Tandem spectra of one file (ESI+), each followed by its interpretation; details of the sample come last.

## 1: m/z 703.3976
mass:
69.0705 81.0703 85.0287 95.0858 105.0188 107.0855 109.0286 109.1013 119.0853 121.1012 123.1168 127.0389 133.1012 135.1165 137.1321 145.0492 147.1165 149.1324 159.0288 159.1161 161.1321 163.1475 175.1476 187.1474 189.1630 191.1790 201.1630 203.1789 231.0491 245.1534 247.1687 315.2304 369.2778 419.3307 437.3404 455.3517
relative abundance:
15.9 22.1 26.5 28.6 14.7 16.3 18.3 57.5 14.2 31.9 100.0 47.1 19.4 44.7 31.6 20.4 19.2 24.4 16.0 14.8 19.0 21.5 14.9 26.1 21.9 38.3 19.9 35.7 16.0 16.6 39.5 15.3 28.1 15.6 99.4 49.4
Small ions: 163.1475 C12H19+, 161.1321 C12H17+, 159.1161 C12H15+, 149.1324 C11H17+, 147.1165 C11H15+, 137.1321 C10H17+, 135.1165 C10H15+, 133.1012 C10H13+, 127.0389 C6H7O3+, 123.1168 C9H15+, 121.1012 C9H13+, 119.0853 C9H11+, 109.1013 C8H13+, 109.0286 C6H5O2+, 107.0855 C8H11+, 105.0188 C3H5O4+, 95.0858 C7H11+, 85.0287 C4H5O2+, 81.0703 C6H9+, 69.0705 C5H9+. Tentative formulas, best first: C46H55O6+, score 0.10. RT 6.6 min.

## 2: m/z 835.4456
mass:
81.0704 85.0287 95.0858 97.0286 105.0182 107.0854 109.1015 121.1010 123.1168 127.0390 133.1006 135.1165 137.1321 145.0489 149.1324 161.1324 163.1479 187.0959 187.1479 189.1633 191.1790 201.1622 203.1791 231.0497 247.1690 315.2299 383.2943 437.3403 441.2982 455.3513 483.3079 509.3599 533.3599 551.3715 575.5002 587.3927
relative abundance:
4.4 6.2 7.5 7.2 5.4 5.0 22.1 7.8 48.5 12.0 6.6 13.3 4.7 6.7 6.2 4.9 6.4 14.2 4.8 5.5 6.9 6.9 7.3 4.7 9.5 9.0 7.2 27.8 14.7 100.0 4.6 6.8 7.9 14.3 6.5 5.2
Tentative composition C44H67O15+. RT 6.6 min.
Annotated peaks: 81.0704 C6H9+; 85.0287 C4H5O2+; 95.0858 C7H11+; 97.0286 C5H5O2+; 105.0182 C3H5O4+; 107.0854 C8H11+; 109.1015 C8H13+; 121.1010 C9H13+; 123.1168 C9H15+; 127.0390 C6H7O3+; 133.1006 C10H13+; 135.1165 C10H15+; 137.1321 C10H17+; 145.0489 C6H9O4+; 149.1324 C11H17+; 161.1324 C12H17+; 163.1479 C12H19+; 187.0959 C9H15O4+; 187.1479 C14H19+; 189.1633 C14H21+; 191.1790 C14H23+; 203.1791 C15H23+; 231.0497 C9H11O7+; 247.1690 C16H23O2+; 383.2943 C26H39O2+; 437.3403 C30H45O2+; 441.2982 C28H41O4+; 455.3513 C30H47O3+; 483.3079 C30H43O5+; 509.3599 C33H49O4+; 533.3599 C35H49O4+; 551.3715 C35H51O5+; 587.3927 C35H55O7+

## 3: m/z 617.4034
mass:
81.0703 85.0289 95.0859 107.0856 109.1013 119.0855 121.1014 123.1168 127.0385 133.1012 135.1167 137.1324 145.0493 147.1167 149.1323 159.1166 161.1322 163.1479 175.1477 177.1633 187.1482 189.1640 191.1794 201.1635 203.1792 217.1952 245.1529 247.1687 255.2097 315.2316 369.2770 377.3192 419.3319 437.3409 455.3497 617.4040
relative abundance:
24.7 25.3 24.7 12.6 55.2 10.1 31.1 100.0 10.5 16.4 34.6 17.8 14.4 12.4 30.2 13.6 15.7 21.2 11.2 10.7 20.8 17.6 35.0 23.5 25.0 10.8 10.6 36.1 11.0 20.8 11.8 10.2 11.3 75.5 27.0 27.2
Likely formula C36H56O8 ([M+H]+, ion C36H57O8+). RT 6.6 min.
Annotated peaks: 81.0703 C6H9+; 85.0289 C4H5O2+; 95.0859 C7H11+; 107.0856 C8H11+; 109.1013 C8H13+; 119.0855 C9H11+; 121.1014 C9H13+; 123.1168 C9H15+; 127.0385 C6H7O3+; 133.1012 C10H13+; 135.1167 C10H15+; 137.1324 C10H17+; 145.0493 C6H9O4+; 147.1167 C11H15+; 149.1323 C11H17+; 159.1166 C12H15+; 161.1322 C12H17+; 163.1479 C12H19+; 175.1477 C13H19+; 177.1633 C13H21+; 187.1482 C14H19+; 189.1640 C14H21+; 191.1794 C14H23+; 201.1635 C15H21+; 203.1792 C15H23+; 217.1952 C16H25+; 245.1529 C16H21O2+; 247.1687 C16H23O2+; 255.2097 C19H27+; 315.2316 C21H31O2+; 369.2770 C25H37O2+; 377.3192 C28H41+; 419.3319 C30H43O+; 437.3409 C30H45O2+; 455.3497 C30H47O3+; 617.4040 precursor
Structure candidates for C36H56O8 [M+H]+, most likely first: CC(C)=CC1C=C(C2CCC3(C)C2CCC2C4(C)CCC(OC5OC(CO)C(O)C(O)C5O)C(C)(C)C4CCC23C)C(=O)O1, p=0.10; other, p=0.90

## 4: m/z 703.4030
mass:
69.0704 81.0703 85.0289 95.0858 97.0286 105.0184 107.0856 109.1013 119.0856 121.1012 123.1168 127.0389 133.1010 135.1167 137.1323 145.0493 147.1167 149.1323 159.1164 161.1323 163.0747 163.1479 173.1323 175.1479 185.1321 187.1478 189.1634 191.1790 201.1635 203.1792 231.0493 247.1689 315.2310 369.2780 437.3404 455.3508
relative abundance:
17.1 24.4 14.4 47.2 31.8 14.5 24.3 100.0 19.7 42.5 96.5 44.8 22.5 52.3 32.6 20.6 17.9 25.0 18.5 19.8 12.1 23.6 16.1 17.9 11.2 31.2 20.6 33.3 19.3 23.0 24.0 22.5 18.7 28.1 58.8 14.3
Tentative composition C39H59O11+. A better scan would help confirm this. RT 6.7 min.
Annotated peaks: 69.0704 C5H9+; 81.0703 C6H9+; 85.0289 C4H5O2+; 95.0858 C7H11+; 97.0286 C5H5O2+; 105.0184 C3H5O4+; 107.0856 C8H11+; 109.1013 C8H13+; 119.0856 C9H11+; 121.1012 C9H13+; 123.1168 C9H15+; 127.0389 C6H7O3+; 133.1010 C10H13+; 135.1167 C10H15+; 137.1323 C10H17+; 145.0493 C6H9O4+; 147.1167 C11H15+; 149.1323 C11H17+; 159.1164 C12H15+; 161.1323 C12H17+; 163.0747 C10H11O2+; 163.1479 C12H19+; 173.1323 C13H17+; 175.1479 C13H19+; 185.1321 C14H17+; 187.1478 C14H19+; 189.1634 C14H21+; 191.1790 C14H23+; 201.1635 C15H21+; 203.1792 C15H23+; 231.0493 C9H11O7+; 247.1689 C16H23O2+; 315.2310 C21H31O2+; 369.2780 C25H37O2+; 437.3404 C30H45O2+; 455.3508 C30H47O3+

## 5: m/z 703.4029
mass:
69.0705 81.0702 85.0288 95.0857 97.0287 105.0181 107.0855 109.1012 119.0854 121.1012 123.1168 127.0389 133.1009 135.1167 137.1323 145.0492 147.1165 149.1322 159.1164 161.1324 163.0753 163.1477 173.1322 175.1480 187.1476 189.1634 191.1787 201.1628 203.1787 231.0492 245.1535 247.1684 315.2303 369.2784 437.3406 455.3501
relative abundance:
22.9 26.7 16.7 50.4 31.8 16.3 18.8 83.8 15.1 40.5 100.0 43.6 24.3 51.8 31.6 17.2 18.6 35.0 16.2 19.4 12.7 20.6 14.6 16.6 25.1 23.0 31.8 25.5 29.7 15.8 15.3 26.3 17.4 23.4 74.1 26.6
Tentative composition C39H59O11+. A better scan would help confirm this. RT 6.7 min.
Annotated peaks: 69.0705 C5H9+; 81.0702 C6H9+; 85.0288 C4H5O2+; 95.0857 C7H11+; 97.0287 C5H5O2+; 105.0181 C3H5O4+; 107.0855 C8H11+; 109.1012 C8H13+; 119.0854 C9H11+; 121.1012 C9H13+; 123.1168 C9H15+; 127.0389 C6H7O3+; 133.1009 C10H13+; 135.1167 C10H15+; 137.1323 C10H17+; 145.0492 C6H9O4+; 147.1165 C11H15+; 149.1322 C11H17+; 159.1164 C12H15+; 161.1324 C12H17+; 163.0753 C10H11O2+; 163.1477 C12H19+; 173.1322 C13H17+; 175.1480 C13H19+; 187.1476 C14H19+; 189.1634 C14H21+; 191.1787 C14H23+; 201.1628 C15H21+; 203.1787 C15H23+; 231.0492 C9H11O7+; 245.1535 C16H21O2+; 247.1684 C16H23O2+; 315.2303 C21H31O2+; 369.2784 C25H37O2+; 437.3406 C30H45O2+; 455.3501 C30H47O3+

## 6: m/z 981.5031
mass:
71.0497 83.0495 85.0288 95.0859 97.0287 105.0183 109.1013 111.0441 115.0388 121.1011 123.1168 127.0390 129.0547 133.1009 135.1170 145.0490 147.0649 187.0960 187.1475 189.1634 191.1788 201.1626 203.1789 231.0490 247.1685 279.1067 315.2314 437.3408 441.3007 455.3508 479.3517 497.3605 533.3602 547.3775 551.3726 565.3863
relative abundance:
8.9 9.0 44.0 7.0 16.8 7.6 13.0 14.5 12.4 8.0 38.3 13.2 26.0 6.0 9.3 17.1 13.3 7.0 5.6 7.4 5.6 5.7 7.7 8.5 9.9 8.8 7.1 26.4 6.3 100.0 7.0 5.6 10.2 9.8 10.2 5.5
Tentative composition C50H77O19+. This ion alone may not settle the call. RT 6.7 min.
Annotated peaks: 71.0497 C4H7O+; 83.0495 C5H7O+; 85.0288 C4H5O2+; 95.0859 C7H11+; 97.0287 C5H5O2+; 105.0183 C3H5O4+; 109.1013 C8H13+; 111.0441 C6H7O2+; 115.0388 C5H7O3+; 121.1011 C9H13+; 123.1168 C9H15+; 127.0390 C6H7O3+; 129.0547 C6H9O3+; 133.1009 C10H13+; 135.1170 C10H15+; 145.0490 C6H9O4+; 147.0649 C6H11O4+; 187.0960 C9H15O4+; 187.1475 C14H19+; 189.1634 C14H21+; 191.1788 C14H23+; 201.1626 C15H21+; 203.1789 C15H23+; 231.0490 C9H11O7+; 247.1685 C16H23O2+; 279.1067 C11H19O8+; 315.2314 C21H31O2+; 437.3408 C30H45O2+; 441.3007 C28H41O4+; 455.3508 C30H47O3+; 479.3517 C32H47O3+; 497.3605 C32H49O4+; 547.3775 C36H51O4+; 551.3726 C35H51O5+; 565.3863 C36H53O5+

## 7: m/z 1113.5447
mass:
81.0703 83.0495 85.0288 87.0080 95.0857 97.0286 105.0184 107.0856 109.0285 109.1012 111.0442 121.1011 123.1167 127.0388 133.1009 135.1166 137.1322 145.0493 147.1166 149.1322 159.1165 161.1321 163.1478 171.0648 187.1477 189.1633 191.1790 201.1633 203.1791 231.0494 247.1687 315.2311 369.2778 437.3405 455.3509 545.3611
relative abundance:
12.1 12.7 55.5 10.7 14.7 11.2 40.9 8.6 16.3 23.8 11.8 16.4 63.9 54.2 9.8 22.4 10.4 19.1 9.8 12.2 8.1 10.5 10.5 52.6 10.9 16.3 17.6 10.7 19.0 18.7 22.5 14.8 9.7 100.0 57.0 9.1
Tentative composition C55H85O23+. RT 6.7 min.
Annotated peaks: 81.0703 C6H9+; 83.0495 C5H7O+; 85.0288 C4H5O2+; 87.0080 C3H3O3+; 95.0857 C7H11+; 97.0286 C5H5O2+; 105.0184 C3H5O4+; 107.0856 C8H11+; 109.0285 C6H5O2+; 109.1012 C8H13+; 111.0442 C6H7O2+; 121.1011 C9H13+; 123.1167 C9H15+; 127.0388 C6H7O3+; 133.1009 C10H13+; 135.1166 C10H15+; 137.1322 C10H17+; 145.0493 C6H9O4+; 147.1166 C11H15+; 149.1322 C11H17+; 159.1165 C12H15+; 161.1321 C12H17+; 163.1478 C12H19+; 171.0648 C8H11O4+; 187.1477 C14H19+; 189.1633 C14H21+; 191.1790 C14H23+; 201.1633 C15H21+; 203.1791 C15H23+; 231.0494 C9H11O7+; 247.1687 C16H23O2+; 315.2311 C21H31O2+; 369.2778 C25H37O2+; 437.3405 C30H45O2+; 455.3509 C30H47O3+

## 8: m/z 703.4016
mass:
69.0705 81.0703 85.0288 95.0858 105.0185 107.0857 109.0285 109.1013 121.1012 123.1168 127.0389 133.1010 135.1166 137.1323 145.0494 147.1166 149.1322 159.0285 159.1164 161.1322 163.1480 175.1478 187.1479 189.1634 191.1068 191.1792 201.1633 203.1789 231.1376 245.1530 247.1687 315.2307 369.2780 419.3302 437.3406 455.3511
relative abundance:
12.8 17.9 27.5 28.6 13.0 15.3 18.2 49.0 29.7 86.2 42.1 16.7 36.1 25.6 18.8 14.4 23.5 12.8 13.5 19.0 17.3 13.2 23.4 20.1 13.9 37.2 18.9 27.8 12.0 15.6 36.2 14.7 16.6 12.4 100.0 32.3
Tentative composition C39H59O11+. A better scan would help confirm this. RT 6.7 min.
Annotated peaks: 69.0705 C5H9+; 81.0703 C6H9+; 85.0288 C4H5O2+; 95.0858 C7H11+; 105.0185 C3H5O4+; 107.0857 C8H11+; 109.0285 C6H5O2+; 109.1013 C8H13+; 121.1012 C9H13+; 123.1168 C9H15+; 127.0389 C6H7O3+; 133.1010 C10H13+; 135.1166 C10H15+; 137.1323 C10H17+; 145.0494 C6H9O4+; 147.1166 C11H15+; 149.1322 C11H17+; 159.0285 C6H7O5+; 159.1164 C12H15+; 161.1322 C12H17+; 163.1480 C12H19+; 175.1478 C13H19+; 187.1479 C14H19+; 189.1634 C14H21+; 191.1068 C12H15O2+; 191.1792 C14H23+; 201.1633 C15H21+; 203.1789 C15H23+; 231.1376 C15H19O2+; 245.1530 C16H21O2+; 247.1687 C16H23O2+; 315.2307 C21H31O2+; 369.2780 C25H37O2+; 419.3302 C30H43O+; 437.3406 C30H45O2+; 455.3511 C30H47O3+

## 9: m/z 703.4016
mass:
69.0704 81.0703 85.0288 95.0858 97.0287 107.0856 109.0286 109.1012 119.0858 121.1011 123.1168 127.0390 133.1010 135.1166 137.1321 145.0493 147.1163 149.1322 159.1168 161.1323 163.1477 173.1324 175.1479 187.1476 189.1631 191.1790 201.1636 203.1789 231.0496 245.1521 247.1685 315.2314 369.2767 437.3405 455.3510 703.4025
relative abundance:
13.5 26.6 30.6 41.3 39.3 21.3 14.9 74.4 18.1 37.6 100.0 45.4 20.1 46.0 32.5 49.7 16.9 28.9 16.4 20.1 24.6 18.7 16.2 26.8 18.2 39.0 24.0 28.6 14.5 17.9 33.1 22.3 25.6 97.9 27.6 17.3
Tentative composition C39H59O11+. A better scan would help confirm this. RT 6.7 min.
Annotated peaks: 69.0704 C5H9+; 81.0703 C6H9+; 85.0288 C4H5O2+; 95.0858 C7H11+; 97.0287 C5H5O2+; 107.0856 C8H11+; 109.0286 C6H5O2+; 109.1012 C8H13+; 119.0858 C9H11+; 121.1011 C9H13+; 123.1168 C9H15+; 127.0390 C6H7O3+; 133.1010 C10H13+; 135.1166 C10H15+; 137.1321 C10H17+; 145.0493 C6H9O4+; 147.1163 C11H15+; 149.1322 C11H17+; 159.1168 C12H15+; 161.1323 C12H17+; 163.1477 C12H19+; 173.1324 C13H17+; 175.1479 C13H19+; 187.1476 C14H19+; 189.1631 C14H21+; 191.1790 C14H23+; 201.1636 C15H21+; 203.1789 C15H23+; 231.0496 C9H11O7+; 247.1685 C16H23O2+; 315.2314 C21H31O2+; 369.2767 C25H37O2+; 437.3405 C30H45O2+; 455.3510 C30H47O3+; 703.4025 precursor

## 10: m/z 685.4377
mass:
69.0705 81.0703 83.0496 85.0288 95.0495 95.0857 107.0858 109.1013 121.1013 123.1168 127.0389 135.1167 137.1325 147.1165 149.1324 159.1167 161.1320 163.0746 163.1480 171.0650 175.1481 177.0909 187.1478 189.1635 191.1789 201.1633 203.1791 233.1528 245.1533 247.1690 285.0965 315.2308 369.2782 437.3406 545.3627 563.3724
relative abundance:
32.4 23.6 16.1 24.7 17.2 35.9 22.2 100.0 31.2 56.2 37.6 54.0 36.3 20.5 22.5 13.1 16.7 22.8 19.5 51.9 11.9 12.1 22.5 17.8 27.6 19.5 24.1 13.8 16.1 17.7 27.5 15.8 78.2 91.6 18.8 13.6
Tentative formulas, best first: C33H65O14+, score 0.69. If right, neutral C33H64O14, [M+H]+. If C33H65O14+: fragments: 369.2782 C25H37O2+, 315.2308 C21H31O2+, 285.0965 C13H17O7+, 247.1690 C16H23O2+, 245.1533 C16H21O2+, 233.1528 C15H21O2+, 203.1791 C15H23+, 201.1633 C15H21+, 191.1789 C14H23+, 189.1635 C14H21+, 187.1478 C14H19+, 177.0909 C11H13O2+, 175.1481 C13H19+, 171.0650 C8H11O4+, 163.1480 C12H19+, 163.0746 C10H11O2+, 161.1320 C12H17+, 159.1167 C12H15+, 149.1324 C11H17+, 147.1165 C11H15+, 137.1325 C10H17+, 135.1167 C10H15+, 127.0389 C6H7O3+, 123.1168 C9H15+, 121.1013 C9H13+, 109.1013 C8H13+, 107.0858 C8H11+, 95.0857 C7H11+, 95.0495 C6H7O+, 85.0288 C4H5O2+, 83.0496 C5H7O+, 81.0703 C6H9+, 69.0705 C5H9+. RT 6.7 min.

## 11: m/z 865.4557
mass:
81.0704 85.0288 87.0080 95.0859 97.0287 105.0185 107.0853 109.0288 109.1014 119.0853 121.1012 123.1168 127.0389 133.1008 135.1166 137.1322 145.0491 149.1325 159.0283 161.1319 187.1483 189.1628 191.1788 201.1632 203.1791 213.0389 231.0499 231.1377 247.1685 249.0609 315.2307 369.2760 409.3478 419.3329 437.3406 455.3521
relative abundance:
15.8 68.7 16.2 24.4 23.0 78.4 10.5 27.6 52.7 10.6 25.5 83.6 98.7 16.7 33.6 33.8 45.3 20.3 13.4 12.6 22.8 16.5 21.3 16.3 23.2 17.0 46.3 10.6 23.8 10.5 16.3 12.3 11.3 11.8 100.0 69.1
Tentative composition C45H69O16+. RT 6.7 min.
Annotated peaks: 81.0704 C6H9+; 85.0288 C4H5O2+; 87.0080 C3H3O3+; 95.0859 C7H11+; 97.0287 C5H5O2+; 105.0185 C3H5O4+; 107.0853 C8H11+; 109.0288 C6H5O2+; 109.1014 C8H13+; 119.0853 C9H11+; 121.1012 C9H13+; 123.1168 C9H15+; 127.0389 C6H7O3+; 133.1008 C10H13+; 135.1166 C10H15+; 137.1322 C10H17+; 145.0491 C6H9O4+; 149.1325 C11H17+; 159.0283 C6H7O5+; 161.1319 C12H17+; 187.1483 C14H19+; 189.1628 C14H21+; 191.1788 C14H23+; 201.1632 C15H21+; 203.1791 C15H23+; 213.0389 C9H9O6+; 231.0499 C9H11O7+; 231.1377 C15H19O2+; 247.1685 C16H23O2+; 249.0609 C9H13O8+; 315.2307 C21H31O2+; 409.3478 C29H45O+; 437.3406 C30H45O2+; 455.3521 C30H47O3+

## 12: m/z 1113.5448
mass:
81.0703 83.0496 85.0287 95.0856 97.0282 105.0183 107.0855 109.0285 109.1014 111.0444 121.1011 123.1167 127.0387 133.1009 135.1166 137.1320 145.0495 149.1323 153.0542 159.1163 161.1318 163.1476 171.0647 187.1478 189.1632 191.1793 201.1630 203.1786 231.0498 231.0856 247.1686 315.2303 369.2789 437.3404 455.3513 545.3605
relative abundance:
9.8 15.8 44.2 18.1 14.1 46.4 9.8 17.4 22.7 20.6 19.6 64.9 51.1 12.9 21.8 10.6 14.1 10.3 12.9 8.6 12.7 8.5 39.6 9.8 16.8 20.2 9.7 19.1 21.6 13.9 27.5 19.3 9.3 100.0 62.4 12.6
Tentative composition C55H85O23+. RT 6.7 min.
Annotated peaks: 81.0703 C6H9+; 83.0496 C5H7O+; 85.0287 C4H5O2+; 95.0856 C7H11+; 97.0282 C5H5O2+; 105.0183 C3H5O4+; 107.0855 C8H11+; 109.0285 C6H5O2+; 109.1014 C8H13+; 111.0444 C6H7O2+; 121.1011 C9H13+; 123.1167 C9H15+; 127.0387 C6H7O3+; 133.1009 C10H13+; 135.1166 C10H15+; 137.1320 C10H17+; 145.0495 C6H9O4+; 149.1323 C11H17+; 153.0542 C8H9O3+; 159.1163 C12H15+; 161.1318 C12H17+; 163.1476 C12H19+; 171.0647 C8H11O4+; 187.1478 C14H19+; 189.1632 C14H21+; 191.1793 C14H23+; 201.1630 C15H21+; 203.1786 C15H23+; 231.0498 C9H11O7+; 231.0856 C10H15O6+; 247.1686 C16H23O2+; 315.2303 C21H31O2+; 369.2789 C25H37O2+; 437.3404 C30H45O2+; 455.3513 C30H47O3+

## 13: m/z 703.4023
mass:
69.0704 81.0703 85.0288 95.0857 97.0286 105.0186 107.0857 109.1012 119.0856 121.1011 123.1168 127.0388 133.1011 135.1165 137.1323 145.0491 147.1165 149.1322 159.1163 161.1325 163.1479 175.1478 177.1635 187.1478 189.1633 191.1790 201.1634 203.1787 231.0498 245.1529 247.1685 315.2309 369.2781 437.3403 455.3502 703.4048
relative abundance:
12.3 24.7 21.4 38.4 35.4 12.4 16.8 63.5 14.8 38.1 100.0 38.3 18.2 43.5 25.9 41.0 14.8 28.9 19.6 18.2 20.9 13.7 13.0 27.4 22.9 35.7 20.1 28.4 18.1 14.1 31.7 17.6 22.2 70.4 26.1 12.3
Tentative composition C39H59O11+. A better scan would help confirm this. RT 6.8 min.
Annotated peaks: 69.0704 C5H9+; 81.0703 C6H9+; 85.0288 C4H5O2+; 95.0857 C7H11+; 97.0286 C5H5O2+; 105.0186 C3H5O4+; 107.0857 C8H11+; 109.1012 C8H13+; 119.0856 C9H11+; 121.1011 C9H13+; 123.1168 C9H15+; 127.0388 C6H7O3+; 133.1011 C10H13+; 135.1165 C10H15+; 137.1323 C10H17+; 145.0491 C6H9O4+; 147.1165 C11H15+; 149.1322 C11H17+; 159.1163 C12H15+; 161.1325 C12H17+; 163.1479 C12H19+; 175.1478 C13H19+; 177.1635 C13H21+; 187.1478 C14H19+; 189.1633 C14H21+; 191.1790 C14H23+; 201.1634 C15H21+; 203.1787 C15H23+; 231.0498 C9H11O7+; 245.1529 C16H21O2+; 247.1685 C16H23O2+; 315.2309 C21H31O2+; 369.2781 C25H37O2+; 437.3403 C30H45O2+; 455.3502 C30H47O3+; 703.4048 precursor

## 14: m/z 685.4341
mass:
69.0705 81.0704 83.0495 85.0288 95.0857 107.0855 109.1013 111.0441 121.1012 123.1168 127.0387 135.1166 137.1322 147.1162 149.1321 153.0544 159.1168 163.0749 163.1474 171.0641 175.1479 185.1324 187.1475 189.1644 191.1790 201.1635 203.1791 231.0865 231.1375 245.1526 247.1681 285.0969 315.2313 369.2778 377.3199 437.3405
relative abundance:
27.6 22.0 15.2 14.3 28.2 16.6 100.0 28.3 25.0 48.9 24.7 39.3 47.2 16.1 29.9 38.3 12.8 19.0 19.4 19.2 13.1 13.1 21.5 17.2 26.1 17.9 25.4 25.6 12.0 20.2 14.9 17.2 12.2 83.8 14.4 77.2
Tentative composition C40H61O9+. RT 6.8 min.
Annotated peaks: 69.0705 C5H9+; 81.0704 C6H9+; 83.0495 C5H7O+; 85.0288 C4H5O2+; 95.0857 C7H11+; 107.0855 C8H11+; 109.1013 C8H13+; 111.0441 C6H7O2+; 121.1012 C9H13+; 123.1168 C9H15+; 127.0387 C6H7O3+; 135.1166 C10H15+; 137.1322 C10H17+; 147.1162 C11H15+; 149.1321 C11H17+; 153.0544 C8H9O3+; 159.1168 C12H15+; 163.0749 C10H11O2+; 163.1474 C12H19+; 171.0641 C8H11O4+; 175.1479 C13H19+; 185.1324 C14H17+; 187.1475 C14H19+; 189.1644 C14H21+; 191.1790 C14H23+; 201.1635 C15H21+; 203.1791 C15H23+; 231.0865 C10H15O6+; 231.1375 C15H19O2+; 245.1526 C16H21O2+; 247.1681 C16H23O2+; 285.0969 C13H17O7+; 315.2313 C21H31O2+; 369.2778 C25H37O2+; 377.3199 C28H41+; 437.3405 C30H45O2+

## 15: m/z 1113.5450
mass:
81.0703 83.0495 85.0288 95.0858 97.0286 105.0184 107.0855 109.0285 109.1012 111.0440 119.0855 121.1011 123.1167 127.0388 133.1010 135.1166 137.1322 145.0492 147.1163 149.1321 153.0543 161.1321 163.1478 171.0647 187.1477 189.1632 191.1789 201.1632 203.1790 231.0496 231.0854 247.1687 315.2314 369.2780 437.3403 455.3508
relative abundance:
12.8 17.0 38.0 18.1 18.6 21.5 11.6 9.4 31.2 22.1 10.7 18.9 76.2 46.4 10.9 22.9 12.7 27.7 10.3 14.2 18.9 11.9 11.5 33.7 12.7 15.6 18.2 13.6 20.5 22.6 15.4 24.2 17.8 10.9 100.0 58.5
Tentative composition C55H85O23+. RT 6.8 min.
Annotated peaks: 81.0703 C6H9+; 83.0495 C5H7O+; 85.0288 C4H5O2+; 95.0858 C7H11+; 97.0286 C5H5O2+; 105.0184 C3H5O4+; 107.0855 C8H11+; 109.0285 C6H5O2+; 109.1012 C8H13+; 111.0440 C6H7O2+; 119.0855 C9H11+; 121.1011 C9H13+; 123.1167 C9H15+; 127.0388 C6H7O3+; 133.1010 C10H13+; 135.1166 C10H15+; 137.1322 C10H17+; 145.0492 C6H9O4+; 147.1163 C11H15+; 149.1321 C11H17+; 153.0543 C8H9O3+; 161.1321 C12H17+; 163.1478 C12H19+; 171.0647 C8H11O4+; 187.1477 C14H19+; 189.1632 C14H21+; 191.1789 C14H23+; 201.1632 C15H21+; 203.1790 C15H23+; 231.0496 C9H11O7+; 231.0854 C10H15O6+; 247.1687 C16H23O2+; 315.2314 C21H31O2+; 369.2780 C25H37O2+; 437.3403 C30H45O2+; 455.3508 C30H47O3+

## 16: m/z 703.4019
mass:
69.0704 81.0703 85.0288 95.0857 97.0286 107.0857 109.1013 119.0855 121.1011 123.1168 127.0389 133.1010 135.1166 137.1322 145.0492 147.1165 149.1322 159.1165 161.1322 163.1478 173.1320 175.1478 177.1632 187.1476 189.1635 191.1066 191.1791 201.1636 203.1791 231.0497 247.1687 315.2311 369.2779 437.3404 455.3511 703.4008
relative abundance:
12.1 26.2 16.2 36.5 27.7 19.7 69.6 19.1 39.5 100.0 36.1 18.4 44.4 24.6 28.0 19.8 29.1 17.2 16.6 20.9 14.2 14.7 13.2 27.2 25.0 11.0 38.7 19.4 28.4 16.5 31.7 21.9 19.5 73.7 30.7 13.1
Tentative composition C39H59O11+. A better scan would help confirm this. RT 6.8 min.
Annotated peaks: 69.0704 C5H9+; 81.0703 C6H9+; 85.0288 C4H5O2+; 95.0857 C7H11+; 97.0286 C5H5O2+; 107.0857 C8H11+; 109.1013 C8H13+; 119.0855 C9H11+; 121.1011 C9H13+; 123.1168 C9H15+; 127.0389 C6H7O3+; 133.1010 C10H13+; 135.1166 C10H15+; 137.1322 C10H17+; 145.0492 C6H9O4+; 147.1165 C11H15+; 149.1322 C11H17+; 159.1165 C12H15+; 161.1322 C12H17+; 163.1478 C12H19+; 173.1320 C13H17+; 175.1478 C13H19+; 177.1632 C13H21+; 187.1476 C14H19+; 189.1635 C14H21+; 191.1066 C12H15O2+; 191.1791 C14H23+; 201.1636 C15H21+; 203.1791 C15H23+; 231.0497 C9H11O7+; 247.1687 C16H23O2+; 315.2311 C21H31O2+; 369.2779 C25H37O2+; 437.3404 C30H45O2+; 455.3511 C30H47O3+; 703.4008 precursor

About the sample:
Species: Ceanothus americanus
Mass spectrometer: Orbitrap Fusion
Study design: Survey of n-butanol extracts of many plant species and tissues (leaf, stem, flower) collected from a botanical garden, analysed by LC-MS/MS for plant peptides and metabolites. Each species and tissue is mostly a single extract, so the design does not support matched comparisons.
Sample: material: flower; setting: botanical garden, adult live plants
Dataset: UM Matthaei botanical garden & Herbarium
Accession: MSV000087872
